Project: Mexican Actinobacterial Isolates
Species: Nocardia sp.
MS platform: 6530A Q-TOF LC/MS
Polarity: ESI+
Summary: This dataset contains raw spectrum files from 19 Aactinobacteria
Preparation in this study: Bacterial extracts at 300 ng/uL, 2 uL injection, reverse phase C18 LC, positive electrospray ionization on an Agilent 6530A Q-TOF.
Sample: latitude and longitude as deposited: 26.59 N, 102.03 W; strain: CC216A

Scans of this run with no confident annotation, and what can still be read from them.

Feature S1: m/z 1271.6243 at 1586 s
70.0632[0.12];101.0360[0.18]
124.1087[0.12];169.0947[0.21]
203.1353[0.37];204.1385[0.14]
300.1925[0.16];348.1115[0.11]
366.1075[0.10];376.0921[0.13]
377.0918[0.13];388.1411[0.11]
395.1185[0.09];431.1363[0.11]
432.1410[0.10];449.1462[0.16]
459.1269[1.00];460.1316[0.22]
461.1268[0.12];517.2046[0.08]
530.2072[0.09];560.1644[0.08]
[M+H]+ of C62H86N12O17; a weak lead is Actinomycin X0(beta), Cc1c2oc3c(C)ccc(C(=O)NC4C(=O)NC(C(C)C)C(=O)N5CCCC5C(=O)N(C)CC(=O)N(C)C(C(C)C)C(=O)OC4C)c3nc-2c(C(=O)NC2C(=O)NC(C(C)C)C(=O)N3CC(O)CC3C(=O)N(C)CC(=O)N(C)C(C(C)C)C(=O)OC2C)c(N)c1=O or something close to it. Class: Peptidomimetics.
Candidates for C62H86N12O17 [M+H]+, with the chance of each: 31% Actinomycin X0(beta), Cc1c2oc3c(C)ccc(C(=O)NC4C(=O)NC(C(C)C)C(=O)N5CCCC5C(=O)N(C)CC(=O)N(C)C(C(C)C)C(=O)OC4C)c3nc-2c(C(=O)NC2C(=O)NC(C(C)C)C(=O)N3CC(O)CC3C(=O)N(C)CC(=O)N(C)C(C(C)C)C(=O)OC2C)c(N)c1=O; 12% Cc1c2oc3c(C)c(O)c(N)c(C(=O)NC4C(=O)NC(C(C)C)C(=O)N5CCCC5C(=O)N(C)CC(=O)N(C)C(C(C)C)C(=O)OC4C)c3nc-2c(C(=O)NC2C(=O)NC(C(C)C)C(=O)N3CCCC3C(=O)N(C)CC(=O)N(C)C(C(C)C)C(=O)OC2C)cc1=O; 4% Cc1c2oc3c(C)ccc(C(=O)NC4C(=O)NC(C(C)C)C(=O)N5CC(O)CC5C(=O)N(C)CC(=O)N(C)C(C(C)C)C(=O)OC4C)c3nc-2c(C(=O)NC2C(=O)NC(C(C)C)C(=O)N3CCCC3C(=O)N(C)CC(=O)N(C)C(C(C)C)C(=O)OC2C)c(N)c1=O; 53% something else

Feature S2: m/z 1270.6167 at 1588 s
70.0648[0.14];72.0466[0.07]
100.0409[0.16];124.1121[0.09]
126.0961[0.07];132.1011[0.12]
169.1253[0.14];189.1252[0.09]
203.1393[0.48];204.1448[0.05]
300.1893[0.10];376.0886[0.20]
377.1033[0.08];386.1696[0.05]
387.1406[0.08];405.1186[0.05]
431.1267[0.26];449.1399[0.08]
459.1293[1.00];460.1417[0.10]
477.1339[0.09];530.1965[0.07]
Low-mass fragments fit 100.0409 C4H6NO2+, 70.0648 C4H8N+. Formula: undetermined. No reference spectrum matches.

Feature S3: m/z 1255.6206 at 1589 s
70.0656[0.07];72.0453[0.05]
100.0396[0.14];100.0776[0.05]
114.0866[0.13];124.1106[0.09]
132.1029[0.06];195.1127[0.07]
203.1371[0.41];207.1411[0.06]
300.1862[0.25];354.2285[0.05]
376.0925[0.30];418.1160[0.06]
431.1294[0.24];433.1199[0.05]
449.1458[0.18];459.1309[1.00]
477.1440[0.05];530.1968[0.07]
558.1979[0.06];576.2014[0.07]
Low-mass fragments fit 72.0453 C3H6NO+, 70.0656 C4H8N+. Formula: undetermined. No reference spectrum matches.

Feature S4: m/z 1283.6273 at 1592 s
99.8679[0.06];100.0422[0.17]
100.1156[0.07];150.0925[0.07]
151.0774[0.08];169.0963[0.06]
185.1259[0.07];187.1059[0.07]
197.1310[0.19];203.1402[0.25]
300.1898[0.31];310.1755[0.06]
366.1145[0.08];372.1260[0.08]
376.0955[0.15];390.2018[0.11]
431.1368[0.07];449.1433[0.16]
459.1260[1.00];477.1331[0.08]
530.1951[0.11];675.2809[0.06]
Likely formula C63H86N12O17 ([M+H]+, ion C63H87N12O17+). Class: Peptidomimetics.
Candidates for C63H86N12O17 [M+H]+, with the chance of each: 29% Actinomycin Pip 1d, Cc1c2oc3c(C)ccc(C(=O)NC4C(O)=NC(C(C)C)C(=O)N5CCCC5C(=O)N(C)CC(=O)N(C)C(C(C)C)C(=O)OC4C)c3nc-2c(C(=O)NC2C(O)=NC(C(C)C)C(=O)N3CCC(=O)CC3C(=O)N(C)CC(=O)N(C)C(C(C)C)C(=O)OC2C)c(N)c1=O; 71% something else

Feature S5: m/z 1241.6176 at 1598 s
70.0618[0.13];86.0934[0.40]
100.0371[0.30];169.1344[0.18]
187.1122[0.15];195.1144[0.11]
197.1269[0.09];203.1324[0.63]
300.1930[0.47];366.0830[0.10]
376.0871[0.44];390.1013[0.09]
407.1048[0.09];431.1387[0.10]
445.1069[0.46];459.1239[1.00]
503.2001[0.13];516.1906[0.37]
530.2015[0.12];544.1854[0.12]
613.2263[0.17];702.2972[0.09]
Tentative composition C61H85N12O16+.
Candidates for C61H84N12O16 [M+H]+, with the chance of each: 38% Cc1c2oc3c(C)ccc(C(=O)NC4C(=O)NC(C(C)C)C(=O)N5CCCC5C(=O)N(C)CC(=O)N(C)C(C(C)C)C(=O)OC4C)c3nc-2c(C(=O)NC2C(=O)NC(C(C)C)C(=O)N3CCC3C(=O)N(C)CC(=O)N(C)C(C(C)C)C(=O)OC2C)c(N)c1=O; 8% Cc1ccc(C(=O)NC2C(=O)NC(C(C)C)C(=O)N3CCCC3C(=O)N(C)CC(=O)N(C)C(C(C)C)C(=O)OC2C)c2nc3c(C(=O)NC4C(=O)NC(C(C)C)C(=O)N5CCCC5C(=O)N(C)CC(=O)N(C)C(C(C)C)C(=O)OC4C)c(N)c(=O)cc-3oc12; 6% Azetomycin I, Cc1c2oc3c(C)ccc(C(=O)NC4C(O)=NC(C(C)C)C(=O)N5CCC5C(=O)N(C)CC(=O)N(C)C(C(C)C)C(=O)OC4C)c3nc-2c(C(=O)NC2C(O)=NC(C(C)C)C(=O)N3CCCC3C(=O)N(C)CC(=O)N(C)C(C(C)C)C(=O)OC2C)c(N)c1=O; 5% Actinomycin Do, Cc1c2oc3c(C)ccc(C(=O)NC4C(O)=NC(C(C)C)C(=O)N5CCCC5C(=O)N(C)CC(=O)N(C)C(C(C)C)C(=O)OC4C)c3nc-2c(C(=O)NC2C(O)=NC(C(C)C)C(=O)N3CCCC3C(O)=NCC(=O)N(C)C(C(C)C)C(=O)OC2C)c(N)c1=O; 4% Aurantin III, Cc1c2oc3cccc(C(=O)NC4C(O)=NC(C(C)C)C(=O)N5CCCC5C(=O)N(C)CC(=O)N(C)C(C(C)C)C(=O)OC4C)c3nc-2c(C(=O)NC2C(O)=NC(C(C)C)C(=O)N3CCCC3C(=O)N(C)CC(=O)N(C)C(C(C)C)C(=O)OC2C)c(N)c1=O; 39% something else

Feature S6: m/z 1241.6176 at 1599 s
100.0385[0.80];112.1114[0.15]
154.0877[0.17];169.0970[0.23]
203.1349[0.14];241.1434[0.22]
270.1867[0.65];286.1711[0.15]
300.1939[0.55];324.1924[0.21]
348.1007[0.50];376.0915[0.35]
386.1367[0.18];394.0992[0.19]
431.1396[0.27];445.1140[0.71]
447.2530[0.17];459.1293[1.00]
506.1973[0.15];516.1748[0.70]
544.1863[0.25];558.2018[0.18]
Likely formula C61H84N12O16 ([M+H]+, ion C61H85N12O16+). Class: Peptidomimetics.
Candidates for C61H84N12O16 [M+H]+, with the chance of each: 38% Cc1c2oc3c(C)ccc(C(=O)NC4C(=O)NC(C(C)C)C(=O)N5CCCC5C(=O)N(C)CC(=O)N(C)C(C(C)C)C(=O)OC4C)c3nc-2c(C(=O)NC2C(=O)NC(C(C)C)C(=O)N3CCC3C(=O)N(C)CC(=O)N(C)C(C(C)C)C(=O)OC2C)c(N)c1=O; 14% Cc1ccc(C(=O)NC2C(=O)NC(C(C)C)C(=O)N3CCCC3C(=O)N(C)CC(=O)N(C)C(C(C)C)C(=O)OC2C)c2nc3c(C(=O)NC4C(=O)NC(C(C)C)C(=O)N5CCCC5C(=O)N(C)CC(=O)N(C)C(C(C)C)C(=O)OC4C)c(N)c(=O)cc-3oc12; 8% Azetomycin I, Cc1c2oc3c(C)ccc(C(=O)NC4C(O)=NC(C(C)C)C(=O)N5CCC5C(=O)N(C)CC(=O)N(C)C(C(C)C)C(=O)OC4C)c3nc-2c(C(=O)NC2C(O)=NC(C(C)C)C(=O)N3CCCC3C(=O)N(C)CC(=O)N(C)C(C(C)C)C(=O)OC2C)c(N)c1=O; 6% Actinomycin Do, Cc1c2oc3c(C)ccc(C(=O)NC4C(O)=NC(C(C)C)C(=O)N5CCCC5C(=O)N(C)CC(=O)N(C)C(C(C)C)C(=O)OC4C)c3nc-2c(C(=O)NC2C(O)=NC(C(C)C)C(=O)N3CCCC3C(O)=NCC(=O)N(C)C(C(C)C)C(=O)OC2C)c(N)c1=O; 4% Aurantin III, Cc1c2oc3cccc(C(=O)NC4C(O)=NC(C(C)C)C(=O)N5CCCC5C(=O)N(C)CC(=O)N(C)C(C(C)C)C(=O)OC4C)c3nc-2c(C(=O)NC2C(O)=NC(C(C)C)C(=O)N3CCCC3C(=O)N(C)CC(=O)N(C)C(C(C)C)C(=O)OC2C)c(N)c1=O; 30% something else

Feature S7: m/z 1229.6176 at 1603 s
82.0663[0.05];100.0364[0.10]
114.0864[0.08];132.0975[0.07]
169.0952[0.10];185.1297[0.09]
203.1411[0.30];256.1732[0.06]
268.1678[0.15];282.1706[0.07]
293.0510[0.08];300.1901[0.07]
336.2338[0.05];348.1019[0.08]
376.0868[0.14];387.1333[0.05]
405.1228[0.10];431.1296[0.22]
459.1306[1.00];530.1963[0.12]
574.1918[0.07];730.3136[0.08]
Likely formula C60H84N12O16 ([M+H]+, ion C60H85N12O16+).
Candidates for C60H84N12O16 [M+H]+, with the chance of each: 30% Actinomycin F9, Cc1c2oc3c(C)ccc(C(=O)NC4C(O)=NC(C(C)C)C(=O)N5CCCC5C(=O)N(C)CC(=O)N(C)C(C(C)C)C(=O)OC4C)c3nc-2c(C(=O)NC2C(O)=NC(C(C)C)C(=O)N(C)CC(=O)N(C)CC(=O)N(C)C(C(C)C)C(=O)OC2C)c(N)c1=O; 15% Cc1c2oc3c(C)ccc(C(=O)NC4C(=O)NC(C(C)C)C(=O)N(C)CC(=O)N(C)CC(=O)N(C)C(C(C)C)C(=O)OC4C)c3nc-2c(C(=O)NC2C(=O)NC(C(C)C)C(=O)N3CCCC3C(=O)N(C)CC(=O)N(C)C(C(C)C)C(=O)OC2C)c(N)c1=O; 13% Actinomycin D4, CC1=C2Oc3c(C)ccc(C(=O)NC4C(=O)NC(C)C(=O)N5CCCC5C(=O)N(C)CC(=O)N(C)C(C(C)C)C(=O)OC4C)c3NC2C(C(=O)NC2C(=O)NC(C(C)C)C(=O)N3CCCC3C(=O)N(C)CC(=O)N(C)C(C(C)C)C(=O)OC2C)=C(N)C1=O; 10% Cc1c2oc3c(C)ccc(C(=O)NC4C(=O)NC(C(C)C)C(=O)N5CCCC5C(=O)N(C)CC(=O)N(C)C(C(C)C)C(=O)OC4C)c3nc-2c(C(=O)NC2CC(C)OC(=O)C(C(C)C)N(C)C(=O)N(C)C(=O)CN(C)C(=O)C(C(C)C)NC2=O)c(N)c1=O; 32% something else

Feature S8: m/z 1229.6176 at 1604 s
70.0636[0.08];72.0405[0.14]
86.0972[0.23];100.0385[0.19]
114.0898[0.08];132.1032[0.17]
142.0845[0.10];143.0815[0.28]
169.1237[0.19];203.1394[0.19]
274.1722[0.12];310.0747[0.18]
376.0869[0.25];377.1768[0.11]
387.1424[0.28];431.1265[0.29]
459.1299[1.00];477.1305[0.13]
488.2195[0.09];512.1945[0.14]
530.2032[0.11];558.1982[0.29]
Tentative composition C60H85N12O16+.
Candidates for C60H84N12O16 [M+H]+, with the chance of each: 6% Actinomycin F9, Cc1c2oc3c(C)ccc(C(=O)NC4C(O)=NC(C(C)C)C(=O)N5CCCC5C(=O)N(C)CC(=O)N(C)C(C(C)C)C(=O)OC4C)c3nc-2c(C(=O)NC2C(O)=NC(C(C)C)C(=O)N(C)CC(=O)N(C)CC(=O)N(C)C(C(C)C)C(=O)OC2C)c(N)c1=O; 5% Cc1c2oc3c(C)ccc(C(=O)NC4C(=O)NC(C(C)C)C(=O)N(C)CC(=O)N(C)CC(=O)N(C)C(C(C)C)C(=O)OC4C)c3nc-2c(C(=O)NC2C(=O)NC(C(C)C)C(=O)N3CCCC3C(=O)N(C)CC(=O)N(C)C(C(C)C)C(=O)OC2C)c(N)c1=O; 5% Cc1c2oc3c(C)ccc(C(=O)NC4C(=O)NC(C(C)C)C(=O)N5CCCC5C(=O)N(C)CC(=O)N(C)C(C(C)C)C(=O)OC4C)c3nc-2c(C(=O)NC2CC(C)OC(=O)C(C(C)C)N(C)C(=O)N(C)C(=O)CN(C)C(=O)C(C(C)C)NC2=O)c(N)c1=O; 84% something else

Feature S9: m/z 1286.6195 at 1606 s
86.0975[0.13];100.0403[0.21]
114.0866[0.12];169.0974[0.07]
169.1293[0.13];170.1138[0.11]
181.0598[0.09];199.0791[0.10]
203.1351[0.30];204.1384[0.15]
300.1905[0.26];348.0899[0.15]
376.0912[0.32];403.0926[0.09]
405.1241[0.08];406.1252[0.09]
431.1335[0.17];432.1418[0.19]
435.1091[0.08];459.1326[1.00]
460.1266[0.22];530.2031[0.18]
Low-mass fragments fit 100.0403 C4H6NO2+, 86.0975 C5H12N+. Formula: undetermined. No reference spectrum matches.

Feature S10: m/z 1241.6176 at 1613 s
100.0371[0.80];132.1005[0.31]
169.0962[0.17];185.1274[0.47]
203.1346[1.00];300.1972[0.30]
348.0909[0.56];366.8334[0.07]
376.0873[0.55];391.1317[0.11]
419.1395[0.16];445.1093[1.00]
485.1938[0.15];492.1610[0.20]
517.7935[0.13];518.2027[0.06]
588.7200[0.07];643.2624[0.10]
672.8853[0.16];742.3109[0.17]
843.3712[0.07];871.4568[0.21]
Likely formula C61H84N12O16 ([M+H]+, ion C61H85N12O16+). Class: Peptidomimetics.
Candidates for C61H84N12O16 [M+H]+, with the chance of each: 38% Cc1c2oc3c(C)ccc(C(=O)NC4C(=O)NC(C(C)C)C(=O)N5CCCC5C(=O)N(C)CC(=O)N(C)C(C(C)C)C(=O)OC4C)c3nc-2c(C(=O)NC2C(=O)NC(C(C)C)C(=O)N3CCC3C(=O)N(C)CC(=O)N(C)C(C(C)C)C(=O)OC2C)c(N)c1=O; 18% Cc1ccc(C(=O)NC2C(=O)NC(C(C)C)C(=O)N3CCCC3C(=O)N(C)CC(=O)N(C)C(C(C)C)C(=O)OC2C)c2nc3c(C(=O)NC4C(=O)NC(C(C)C)C(=O)N5CCCC5C(=O)N(C)CC(=O)N(C)C(C(C)C)C(=O)OC4C)c(N)c(=O)cc-3oc12; 5% Aurantin III, Cc1c2oc3cccc(C(=O)NC4C(O)=NC(C(C)C)C(=O)N5CCCC5C(=O)N(C)CC(=O)N(C)C(C(C)C)C(=O)OC4C)c3nc-2c(C(=O)NC2C(O)=NC(C(C)C)C(=O)N3CCCC3C(=O)N(C)CC(=O)N(C)C(C(C)C)C(=O)OC2C)c(N)c1=O; 5% Actinomycin Do, Cc1c2oc3c(C)ccc(C(=O)NC4C(O)=NC(C(C)C)C(=O)N5CCCC5C(=O)N(C)CC(=O)N(C)C(C(C)C)C(=O)OC4C)c3nc-2c(C(=O)NC2C(O)=NC(C(C)C)C(=O)N3CCCC3C(O)=NCC(=O)N(C)C(C(C)C)C(=O)OC2C)c(N)c1=O; 3% Azetomycin I, Cc1c2oc3c(C)ccc(C(=O)NC4C(O)=NC(C(C)C)C(=O)N5CCC5C(=O)N(C)CC(=O)N(C)C(C(C)C)C(=O)OC4C)c3nc-2c(C(=O)NC2C(O)=NC(C(C)C)C(=O)N3CCCC3C(=O)N(C)CC(=O)N(C)C(C(C)C)C(=O)OC2C)c(N)c1=O; 31% something else

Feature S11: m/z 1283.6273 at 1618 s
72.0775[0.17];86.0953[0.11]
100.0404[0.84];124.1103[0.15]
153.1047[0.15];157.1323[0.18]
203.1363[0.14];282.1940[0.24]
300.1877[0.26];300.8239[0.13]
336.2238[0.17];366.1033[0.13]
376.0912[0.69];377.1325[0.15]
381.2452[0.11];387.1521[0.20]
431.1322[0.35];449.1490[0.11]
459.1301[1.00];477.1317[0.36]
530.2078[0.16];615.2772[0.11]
Low-mass fragments fit 100.0404 C4H6NO2+, 86.0953 C5H12N+. Formula: undetermined. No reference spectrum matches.

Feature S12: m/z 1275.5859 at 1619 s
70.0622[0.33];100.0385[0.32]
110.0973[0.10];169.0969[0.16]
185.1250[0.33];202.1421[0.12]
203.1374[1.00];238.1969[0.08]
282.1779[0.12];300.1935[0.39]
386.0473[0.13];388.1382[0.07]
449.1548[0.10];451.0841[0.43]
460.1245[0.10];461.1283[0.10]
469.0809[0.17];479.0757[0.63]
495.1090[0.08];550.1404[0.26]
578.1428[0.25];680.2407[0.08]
Low-mass fragments fit 110.0973 C7H12N+. Formula: undetermined. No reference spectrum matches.

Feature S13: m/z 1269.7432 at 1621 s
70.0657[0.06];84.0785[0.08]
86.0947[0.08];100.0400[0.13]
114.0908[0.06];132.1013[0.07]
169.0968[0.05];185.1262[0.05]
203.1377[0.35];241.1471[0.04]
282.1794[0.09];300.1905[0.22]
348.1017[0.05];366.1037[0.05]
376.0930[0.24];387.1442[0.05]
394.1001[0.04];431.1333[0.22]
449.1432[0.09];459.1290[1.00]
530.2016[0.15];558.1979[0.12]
Low-mass fragments fit 100.0400 C4H6NO2+, 86.0947 C5H12N+, 70.0657 C4H8N+. Formula: undetermined. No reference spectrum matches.

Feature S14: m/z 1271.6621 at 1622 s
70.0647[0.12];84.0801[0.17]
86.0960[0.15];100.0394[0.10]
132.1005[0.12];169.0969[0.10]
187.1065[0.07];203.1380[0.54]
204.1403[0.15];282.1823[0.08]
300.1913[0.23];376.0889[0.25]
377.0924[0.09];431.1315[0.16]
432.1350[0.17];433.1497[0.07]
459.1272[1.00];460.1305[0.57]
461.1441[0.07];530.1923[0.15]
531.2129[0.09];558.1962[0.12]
[M+H]+ of C63H90N12O16; a weak lead is COC1NC(C(C)C)C(=O)N2CCCC2C(=O)N(C)CC(=O)N(C)C(C(C)C)C(=O)OC(C)C1NC(=O)c1ccc(C)c2oc3c(C)c(=O)c(N)c(C(=O)NC4C(=O)NC(C(C)C)C(=O)N5CCCC5C(=O)N(C)CC(=O)N(C)C(C(C)C)C(=O)OC4C)c-3nc12 or something close to it.
Candidates, with the chance of each: 11% Cc1c2oc3c(C)ccc(C(=O)NC4C(=O)NC(C(C)C)C(=O)N5CCCC5C(=O)N(C)CC(=O)N(C)C(C(C)C)C(=O)OC4C)c3nc-2c(C(=O)NC2C(=O)NC(C(C)C)C(=O)N3CCCC3C(=O)N(C)CC(=O)N(C)C(C(C)C)C(=O)OC2C)c(C)c1=O as [M+NH4]+; 5% COC1NC(C(C)C)C(=O)N2CCCC2C(=O)N(C)CC(=O)N(C)C(C(C)C)C(=O)OC(C)C1NC(=O)c1ccc(C)c2oc3c(C)c(=O)c(N)c(C(=O)NC4C(=O)NC(C(C)C)C(=O)N5CCCC5C(=O)N(C)CC(=O)N(C)C(C(C)C)C(=O)OC4C)c-3nc12 as [M+H]+; 3% Methylated actinomycin D, CNc1c(C(=O)CNC2C(=O)NC(C(C)C)C(=O)N3CCCC3C(=O)N(C)CC(=O)N(C)C(C(C)C)C(O)OC2C)c2nc3c(C(=O)NC4C(=O)NC(C(C)C)C(=O)N5CCCC5C(=O)N(C)CC(=O)N(C)C(C(C)C)C(=O)OC4C)cccc3oc-2c(C)c1=O as [M+H]+; 81% something else

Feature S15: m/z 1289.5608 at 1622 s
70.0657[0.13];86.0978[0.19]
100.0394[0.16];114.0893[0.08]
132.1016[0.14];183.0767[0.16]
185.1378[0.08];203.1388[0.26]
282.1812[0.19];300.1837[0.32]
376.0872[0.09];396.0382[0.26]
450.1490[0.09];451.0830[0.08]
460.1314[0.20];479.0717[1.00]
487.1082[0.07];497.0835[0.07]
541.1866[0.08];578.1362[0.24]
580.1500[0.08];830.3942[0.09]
Low-mass fragments fit 86.0978 C5H12N+, 70.0657 C4H8N+. Formula: undetermined. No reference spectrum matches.

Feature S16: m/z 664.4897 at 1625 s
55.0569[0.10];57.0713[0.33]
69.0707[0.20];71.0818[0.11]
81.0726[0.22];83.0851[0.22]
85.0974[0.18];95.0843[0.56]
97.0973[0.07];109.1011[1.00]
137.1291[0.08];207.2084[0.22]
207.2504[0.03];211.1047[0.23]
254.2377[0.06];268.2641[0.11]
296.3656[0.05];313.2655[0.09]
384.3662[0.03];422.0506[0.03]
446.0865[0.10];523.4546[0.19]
Tentative composition C35H71NO8P+.

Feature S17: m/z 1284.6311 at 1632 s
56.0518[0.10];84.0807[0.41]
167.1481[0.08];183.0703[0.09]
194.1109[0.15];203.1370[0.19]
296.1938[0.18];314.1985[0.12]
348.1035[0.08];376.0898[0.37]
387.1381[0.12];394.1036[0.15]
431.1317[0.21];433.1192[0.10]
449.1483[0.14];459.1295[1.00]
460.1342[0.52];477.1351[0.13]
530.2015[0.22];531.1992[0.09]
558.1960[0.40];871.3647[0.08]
Low-mass fragments fit 84.0807 C5H10N+. Formula: undetermined. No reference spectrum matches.

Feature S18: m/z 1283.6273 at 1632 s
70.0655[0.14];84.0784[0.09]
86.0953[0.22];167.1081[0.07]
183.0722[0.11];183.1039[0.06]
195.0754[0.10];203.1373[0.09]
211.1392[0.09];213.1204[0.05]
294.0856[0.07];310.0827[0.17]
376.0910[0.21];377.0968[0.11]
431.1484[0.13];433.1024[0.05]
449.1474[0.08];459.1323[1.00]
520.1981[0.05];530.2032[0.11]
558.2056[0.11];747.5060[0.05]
Low-mass fragments fit 86.0953 C5H12N+, 70.0655 C4H8N+. Formula: undetermined. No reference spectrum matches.

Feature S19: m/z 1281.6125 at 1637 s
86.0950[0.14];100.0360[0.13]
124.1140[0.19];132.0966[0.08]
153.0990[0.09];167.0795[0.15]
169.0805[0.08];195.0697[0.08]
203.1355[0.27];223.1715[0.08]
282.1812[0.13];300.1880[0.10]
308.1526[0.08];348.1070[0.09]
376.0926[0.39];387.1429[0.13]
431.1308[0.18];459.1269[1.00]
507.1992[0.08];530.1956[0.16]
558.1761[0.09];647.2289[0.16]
Low-mass fragments fit 86.0950 C5H12N+. Formula: undetermined. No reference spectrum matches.

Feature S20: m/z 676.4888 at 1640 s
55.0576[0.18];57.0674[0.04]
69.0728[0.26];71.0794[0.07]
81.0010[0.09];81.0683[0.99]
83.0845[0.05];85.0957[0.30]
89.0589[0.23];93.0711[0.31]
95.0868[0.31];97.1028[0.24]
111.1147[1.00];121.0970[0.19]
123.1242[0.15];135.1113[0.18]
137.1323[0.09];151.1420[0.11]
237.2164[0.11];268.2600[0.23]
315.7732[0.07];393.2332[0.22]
Tentative composition C36H71NO8P+.

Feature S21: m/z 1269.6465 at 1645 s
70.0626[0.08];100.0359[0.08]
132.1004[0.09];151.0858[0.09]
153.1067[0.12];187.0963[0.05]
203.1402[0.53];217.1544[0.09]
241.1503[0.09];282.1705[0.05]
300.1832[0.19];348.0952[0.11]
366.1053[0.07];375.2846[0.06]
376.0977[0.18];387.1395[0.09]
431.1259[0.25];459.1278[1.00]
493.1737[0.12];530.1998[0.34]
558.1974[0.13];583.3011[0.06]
Tentative composition C63H89N12O16+.
Candidates for C63H88N12O16 [M+H]+, with the chance of each: 18% Cactinomycin, CCC(C)C1NC(=O)C(NC(=O)c2c3nc4c(C(=O)NC5C(=O)NC(C(C)C)C(=O)N6CCCC6C(=O)N(C)CC(=O)N(C)C(C(C)C)C(=O)OC5C)ccc(C)c4oc-3c(C)c(=O)c2N)C(C)OC(=O)C(C(C)C)N(C)C(=O)CN(C)C(=O)C2CCCN2C1=O; 7% CCC(C)C1NC(=O)N2CCCC2C(=O)N(C)CC(=O)N(C)C(C(C)C)C(=O)OC(C)C(NC(=O)c2c3nc4c(C(=O)NC5C(=O)C(C(C)C)NC(=O)C6CCCN6C(=O)N(C)CC(=O)N(C)C(C(C)C)C(=O)OC5C)ccc(C)c4oc-3c(C)c(=O)c2N)C1=O; 7% Cc1c2oc3c(C)ccc(C(=O)NC4C(=O)NC(C(C)C)CC(=O)N5CCCC5C(=O)N(C)CC(=O)N(C)C(C(C)C)C(=O)OC4C)c3nc-2c(C(=O)NC2C(=O)NC(C(C)C)C(=O)N3CCCC3C(=O)N(C)CC(=O)N(C)C(C(C)C)C(=O)OC2C)c(N)c1=O; 6% CCC(C)C1C(=O)OC(C)C(NC(=O)c2ccc(C)c3oc4c(C)c(=O)c(N)c(C(=O)NC5C(=O)NC(C(C)C)C(=O)N6CCCC6C(=O)N(C)CC(=O)N(C)C(C(C)C)C(=O)OC5C)c-4nc23)C(=O)NC(C(C)C)C(=O)N2CCCC2C(=O)N(C)CC(=O)N1C; 5% Actinomycin Pip 1a, Cc1c2oc3c(C)ccc(C(=O)NC4C(O)=NC(C(C)C)C(=O)N5CCCC5C(=O)N(C)CC(=O)N(C)C(C(C)C)C(=O)OC4C)c3nc-2c(C(=O)NC2C(O)=NC(C(C)C)C(=O)N3CCCCC3C(=O)N(C)CC(=O)N(C)C(C(C)C)C(=O)OC2C)c(N)c1=O; 57% something else

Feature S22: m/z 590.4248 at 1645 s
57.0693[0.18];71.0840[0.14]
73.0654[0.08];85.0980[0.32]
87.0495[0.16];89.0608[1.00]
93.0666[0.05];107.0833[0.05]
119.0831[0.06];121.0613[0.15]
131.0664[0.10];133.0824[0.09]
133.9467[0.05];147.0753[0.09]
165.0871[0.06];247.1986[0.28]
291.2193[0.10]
Likely CCCCCCCCCc1ccc(OCCOCCOCCOCCOCCOCCOCCOCCO)cc1 (C31H56O9, [M+NH4]+).
Candidates for C31H56O9 [M+NH4]+, with the chance of each: 70% CCCCCCCCCc1ccc(OCCOCCOCCOCCOCCOCCOCCOCCO)cc1; 30% something else
